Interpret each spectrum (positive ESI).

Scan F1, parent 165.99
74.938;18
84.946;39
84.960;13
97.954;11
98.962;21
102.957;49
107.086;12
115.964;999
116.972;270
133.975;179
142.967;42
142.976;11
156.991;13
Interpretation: Reads as inorganic or metal-containing ion. It comes off at 412 s.

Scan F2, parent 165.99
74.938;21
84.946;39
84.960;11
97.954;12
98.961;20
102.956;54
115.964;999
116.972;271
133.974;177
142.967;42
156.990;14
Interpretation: Reads as inorganic or metal-containing ion. It comes off at 409 s.

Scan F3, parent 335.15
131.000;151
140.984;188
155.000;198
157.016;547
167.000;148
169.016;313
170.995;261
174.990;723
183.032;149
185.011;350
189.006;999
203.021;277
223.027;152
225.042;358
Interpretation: Reads as nickel adduct ion (NiC16H27N3O+). It comes off at 415 s.

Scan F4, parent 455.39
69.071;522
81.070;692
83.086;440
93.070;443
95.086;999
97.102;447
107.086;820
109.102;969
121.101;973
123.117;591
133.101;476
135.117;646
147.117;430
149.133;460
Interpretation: Fragments with one fitting formula: 149.133 C11H17+, 109.102 C8H13+, 107.086 C8H11+, 97.102 C7H13+, 95.086 C7H11+, 93.070 C7H9+, 83.086 C6H11+, 81.070 C6H9+, 69.071 C5H9+. Formula: undetermined. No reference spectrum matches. It comes off at 410 s.

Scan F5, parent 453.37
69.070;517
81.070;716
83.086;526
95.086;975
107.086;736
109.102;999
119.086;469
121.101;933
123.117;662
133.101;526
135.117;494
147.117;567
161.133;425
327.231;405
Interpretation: Fragments with one fitting formula: 161.133 C12H17+, 119.086 C9H11+, 109.102 C8H13+, 107.086 C8H11+, 95.086 C7H11+, 83.086 C6H11+, 81.070 C6H9+, 69.070 C5H9+. Formula: undetermined. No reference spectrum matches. It comes off at 412 s.

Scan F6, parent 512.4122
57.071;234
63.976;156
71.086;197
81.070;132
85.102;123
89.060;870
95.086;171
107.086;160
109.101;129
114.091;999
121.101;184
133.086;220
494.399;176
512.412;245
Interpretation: Fragments with one fitting formula: 114.091 C6H12NO+, 109.101 C8H13+, 107.086 C8H11+, 95.086 C7H11+, 89.060 C4H9O2+, 85.102 C6H13+, 81.070 C6H9+, 71.086 C5H11+, 57.071 C4H9+. Commonly read as 89.060 (polyethylene glycol unit), though other structures fit. Formula: undetermined. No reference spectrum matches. It comes off at 408 s.

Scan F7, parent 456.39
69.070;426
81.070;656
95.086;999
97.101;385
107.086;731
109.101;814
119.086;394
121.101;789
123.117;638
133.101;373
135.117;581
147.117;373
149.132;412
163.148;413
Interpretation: Tentative composition C31H51O2+. What was isolated is the M+1 isotope of that ion. It comes off at 423 s.

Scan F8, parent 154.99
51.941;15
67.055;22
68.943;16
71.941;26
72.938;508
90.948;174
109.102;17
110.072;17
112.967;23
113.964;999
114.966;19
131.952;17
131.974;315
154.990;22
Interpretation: Reads as inorganic or metal-containing ion. It comes off at 417 s.

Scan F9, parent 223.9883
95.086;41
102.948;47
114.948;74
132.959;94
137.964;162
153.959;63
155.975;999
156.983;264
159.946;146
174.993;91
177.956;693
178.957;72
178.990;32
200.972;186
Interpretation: Reads as inorganic or metal-containing ion. It comes off at 414 s.

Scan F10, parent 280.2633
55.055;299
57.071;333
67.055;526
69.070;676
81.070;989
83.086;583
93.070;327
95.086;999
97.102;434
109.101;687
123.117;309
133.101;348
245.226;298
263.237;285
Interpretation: Fragments with one fitting formula: 109.101 C8H13+, 97.102 C7H13+, 95.086 C7H11+, 93.070 C7H9+, 83.086 C6H11+, 81.070 C6H9+, 69.070 C5H9+, 67.055 C5H7+, 57.071 C4H9+, 55.055 C4H7+. Formula: undetermined. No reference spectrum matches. It comes off at 413 s.

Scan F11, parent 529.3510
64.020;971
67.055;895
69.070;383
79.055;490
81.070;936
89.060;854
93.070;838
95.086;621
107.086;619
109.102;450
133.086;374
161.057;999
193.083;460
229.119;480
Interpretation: Fragments with one fitting formula: 109.102 C8H13+, 107.086 C8H11+, 95.086 C7H11+, 93.070 C7H9+, 89.060 C4H9O2+, 81.070 C6H9+, 79.055 C6H7+, 69.070 C5H9+, 67.055 C5H7+. Commonly read as 89.060 (polyethylene glycol unit), though other structures fit. Formula: undetermined. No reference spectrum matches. It comes off at 422 s.

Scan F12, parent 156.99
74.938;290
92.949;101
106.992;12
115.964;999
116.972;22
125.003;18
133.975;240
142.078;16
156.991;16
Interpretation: Reads as inorganic or metal-containing ion. It comes off at 410 s.

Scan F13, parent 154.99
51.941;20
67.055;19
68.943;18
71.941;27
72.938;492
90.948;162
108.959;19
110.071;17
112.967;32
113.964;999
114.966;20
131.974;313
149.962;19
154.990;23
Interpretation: Reads as inorganic or metal-containing ion. It comes off at 411 s.

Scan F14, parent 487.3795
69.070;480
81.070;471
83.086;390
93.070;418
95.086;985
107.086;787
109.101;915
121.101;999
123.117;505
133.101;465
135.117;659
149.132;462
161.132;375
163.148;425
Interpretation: Fragments with one fitting formula: 163.148 C12H19+, 161.132 C12H17+, 149.132 C11H17+, 109.101 C8H13+, 107.086 C8H11+, 95.086 C7H11+, 93.070 C7H9+, 83.086 C6H11+, 81.070 C6H9+, 69.070 C5H9+. Formula: undetermined. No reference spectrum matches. It comes off at 420 s.

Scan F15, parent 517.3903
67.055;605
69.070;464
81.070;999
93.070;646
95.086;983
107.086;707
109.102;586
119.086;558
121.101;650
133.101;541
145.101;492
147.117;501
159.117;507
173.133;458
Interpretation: Fragments with one fitting formula: 173.133 C13H17+, 159.117 C12H15+, 145.101 C11H13+, 119.086 C9H11+, 109.102 C8H13+, 107.086 C8H11+, 95.086 C7H11+, 93.070 C7H9+, 81.070 C6H9+, 69.070 C5H9+, 67.055 C5H7+. Formula: undetermined. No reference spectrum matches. It comes off at 411 s.

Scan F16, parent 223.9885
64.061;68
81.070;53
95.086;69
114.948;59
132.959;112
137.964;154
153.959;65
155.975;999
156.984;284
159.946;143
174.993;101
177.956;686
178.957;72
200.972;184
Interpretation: Reads as inorganic or metal-containing ion. It comes off at 418 s.

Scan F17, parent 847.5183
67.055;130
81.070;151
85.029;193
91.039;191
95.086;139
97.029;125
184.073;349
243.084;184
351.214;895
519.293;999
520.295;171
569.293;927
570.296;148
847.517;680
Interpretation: Fragments with one fitting formula: 97.029 C5H5O2+, 95.086 C7H11+, 91.039 C3H7O3+, 85.029 C4H5O2+, 81.070 C6H9+, 67.055 C5H7+. Formula: undetermined. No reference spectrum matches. It comes off at 418 s.

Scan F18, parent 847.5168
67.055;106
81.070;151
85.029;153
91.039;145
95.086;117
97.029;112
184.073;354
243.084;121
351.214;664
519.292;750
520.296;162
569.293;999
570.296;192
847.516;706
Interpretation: Fragments with one fitting formula: 97.029 C5H5O2+, 95.086 C7H11+, 91.039 C3H7O3+, 85.029 C4H5O2+, 81.070 C6H9+, 67.055 C5H7+. Formula: undetermined. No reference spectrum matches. It comes off at 421 s.

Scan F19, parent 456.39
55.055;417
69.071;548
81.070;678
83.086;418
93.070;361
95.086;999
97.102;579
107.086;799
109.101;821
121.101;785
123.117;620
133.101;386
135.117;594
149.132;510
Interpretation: Fragments with one fitting formula: 149.132 C11H17+, 109.101 C8H13+, 107.086 C8H11+, 97.102 C7H13+, 95.086 C7H11+, 93.070 C7H9+, 83.086 C6H11+, 81.070 C6H9+, 69.071 C5H9+, 55.055 C4H7+. Formula: undetermined. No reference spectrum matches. It comes off at 419 s.

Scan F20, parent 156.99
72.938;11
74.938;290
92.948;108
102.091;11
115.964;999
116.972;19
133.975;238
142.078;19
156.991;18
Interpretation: Reads as inorganic or metal-containing ion. It comes off at 417 s.

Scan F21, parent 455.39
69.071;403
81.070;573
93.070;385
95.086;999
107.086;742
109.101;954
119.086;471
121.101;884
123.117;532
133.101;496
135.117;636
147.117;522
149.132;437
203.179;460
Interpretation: Fragments with one fitting formula: 149.132 C11H17+, 119.086 C9H11+, 109.101 C8H13+, 107.086 C8H11+, 95.086 C7H11+, 93.070 C7H9+, 81.070 C6H9+, 69.071 C5H9+. Formula: undetermined. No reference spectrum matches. It comes off at 414 s.

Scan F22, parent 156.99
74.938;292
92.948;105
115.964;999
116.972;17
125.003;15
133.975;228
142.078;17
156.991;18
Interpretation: Reads as inorganic or metal-containing ion. It comes off at 414 s.

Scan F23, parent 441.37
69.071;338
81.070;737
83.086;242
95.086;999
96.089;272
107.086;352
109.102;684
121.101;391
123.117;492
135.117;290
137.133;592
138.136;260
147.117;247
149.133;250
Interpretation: Fragments with one fitting formula: 149.133 C11H17+, 137.133 C10H17+, 109.102 C8H13+, 107.086 C8H11+, 95.086 C7H11+, 83.086 C6H11+, 81.070 C6H9+, 69.071 C5H9+. Formula: undetermined. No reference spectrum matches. It comes off at 409 s.

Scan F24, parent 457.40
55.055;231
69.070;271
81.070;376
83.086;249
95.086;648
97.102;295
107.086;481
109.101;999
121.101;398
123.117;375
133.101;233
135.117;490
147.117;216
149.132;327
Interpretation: Fragments with one fitting formula: 149.132 C11H17+, 109.101 C8H13+, 107.086 C8H11+, 97.102 C7H13+, 95.086 C7H11+, 83.086 C6H11+, 81.070 C6H9+, 69.070 C5H9+, 55.055 C4H7+. Formula: undetermined. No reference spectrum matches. It comes off at 411 s.

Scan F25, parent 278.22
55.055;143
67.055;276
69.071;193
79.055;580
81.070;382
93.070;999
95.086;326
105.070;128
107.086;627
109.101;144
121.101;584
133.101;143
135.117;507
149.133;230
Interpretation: A weak lead: FA 18:3;O, C18H30O3, [M+H-H2O]+. What was isolated is the M+1 isotope of that ion. It comes off at 411 s.

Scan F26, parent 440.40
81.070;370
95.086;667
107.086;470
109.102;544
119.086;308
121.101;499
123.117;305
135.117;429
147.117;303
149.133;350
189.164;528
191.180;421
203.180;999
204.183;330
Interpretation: Fragments with one fitting formula: 149.133 C11H17+, 119.086 C9H11+, 109.102 C8H13+, 107.086 C8H11+, 95.086 C7H11+, 81.070 C6H9+. Formula: undetermined. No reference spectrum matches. It comes off at 420 s.

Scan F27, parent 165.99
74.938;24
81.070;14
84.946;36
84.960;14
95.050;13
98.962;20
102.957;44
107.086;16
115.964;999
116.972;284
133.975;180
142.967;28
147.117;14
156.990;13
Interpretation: Reads as inorganic or metal-containing ion. It comes off at 417 s.

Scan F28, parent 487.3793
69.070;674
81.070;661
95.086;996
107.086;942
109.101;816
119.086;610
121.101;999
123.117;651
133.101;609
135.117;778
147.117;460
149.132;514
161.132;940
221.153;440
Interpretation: Fragments with one fitting formula: 161.132 C12H17+, 149.132 C11H17+, 119.086 C9H11+, 109.101 C8H13+, 107.086 C8H11+, 95.086 C7H11+, 81.070 C6H9+, 69.070 C5H9+. Formula: undetermined. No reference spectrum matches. It comes off at 413 s.

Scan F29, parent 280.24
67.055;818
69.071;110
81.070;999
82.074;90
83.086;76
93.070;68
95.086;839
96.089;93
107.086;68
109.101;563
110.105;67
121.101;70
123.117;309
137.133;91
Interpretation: Fragments with one fitting formula: 137.133 C10H17+, 109.101 C8H13+, 107.086 C8H11+, 95.086 C7H11+, 93.070 C7H9+, 83.086 C6H11+, 81.070 C6H9+, 69.071 C5H9+, 67.055 C5H7+. Formula: undetermined. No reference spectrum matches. It comes off at 415 s.

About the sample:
Organism or sample type: Euphorbiaceae
Instrument: Q-Exactive Plus
Preparation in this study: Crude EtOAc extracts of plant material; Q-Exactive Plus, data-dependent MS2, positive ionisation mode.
Setting: New Caledonia
Material: plant crude extract
Extract: ethyl acetate
Method: Q-Exactive Plus, ddMS2, positive mode
Title: New Caledonian Euphorbiaceae part1
